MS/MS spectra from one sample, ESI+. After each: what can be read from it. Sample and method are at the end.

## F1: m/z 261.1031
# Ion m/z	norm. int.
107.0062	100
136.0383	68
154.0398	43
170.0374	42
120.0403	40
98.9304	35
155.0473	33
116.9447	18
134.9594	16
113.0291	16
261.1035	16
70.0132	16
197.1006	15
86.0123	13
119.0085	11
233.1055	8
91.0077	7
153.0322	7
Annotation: Neutral losses: C3H9NO2 to 170.0374. Eluted at 1.8 min.

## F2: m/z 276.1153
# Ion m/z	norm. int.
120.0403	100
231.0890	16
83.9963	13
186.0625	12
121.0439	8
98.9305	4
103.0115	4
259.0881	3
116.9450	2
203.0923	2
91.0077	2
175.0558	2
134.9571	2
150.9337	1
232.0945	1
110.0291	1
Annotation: No annotation. Eluted at 1.5 min.

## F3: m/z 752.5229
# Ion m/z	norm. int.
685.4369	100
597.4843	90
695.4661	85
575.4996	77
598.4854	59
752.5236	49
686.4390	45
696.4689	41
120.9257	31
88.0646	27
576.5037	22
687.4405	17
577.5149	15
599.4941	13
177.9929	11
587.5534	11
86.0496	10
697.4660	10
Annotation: Tentative composition C40H76NNaO8P+. Class: Glycerophospholipids. Eluted at 8.7 min.
Peak assignments: m/z 752.5236 precursor; m/z 695.4661 C37H69NaO8P+ (C3H7N lost)
Possible structures for C40H76NO8P [M+Na]+ (probability): 6% PE-NMe(18:2(9Z,12Z)/16:0), CCCCCC=CCC=CCCCCCCCC(=O)OCC(COP(=O)(O)OCCNC)OC(=O)CCCCCCCCCCCCCCC; 5% PE-NMe(16:1(9Z)/18:1(9Z)), CCCCCCC=CCCCCCCCC(=O)OCC(COP(=O)(O)OCCNC)OC(=O)CCCCCCCC=CCCCCCCCC; 5% PE-NMe(20:2(11Z,14Z)/14:0), CCCCCC=CCC=CCCCCCCCCCC(=O)OCC(COP(=O)(O)OCCNC)OC(=O)CCCCCCCCCCCCC; 4% PE-NMe(14:0/20:2(11Z,14Z)), CCCCCC=CCC=CCCCCCCCCCC(=O)OC(COC(=O)CCCCCCCCCCCCC)COP(=O)(O)OCCNC; 80% none of these

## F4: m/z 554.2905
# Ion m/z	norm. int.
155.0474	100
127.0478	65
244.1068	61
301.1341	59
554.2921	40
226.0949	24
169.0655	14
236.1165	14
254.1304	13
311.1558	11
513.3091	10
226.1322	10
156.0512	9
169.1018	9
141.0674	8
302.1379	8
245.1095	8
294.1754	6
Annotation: Fragments with one fitting formula: 169.1018 C13H13+. Eluted at 1.9 min.

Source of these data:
Sample origin: Photobacterium galatheae
Instrument: impact HD
Medium: DSMZ medium 1
Setting: growth temperature 28 C
Strain: DSM 100496
Extract: methanol
Project: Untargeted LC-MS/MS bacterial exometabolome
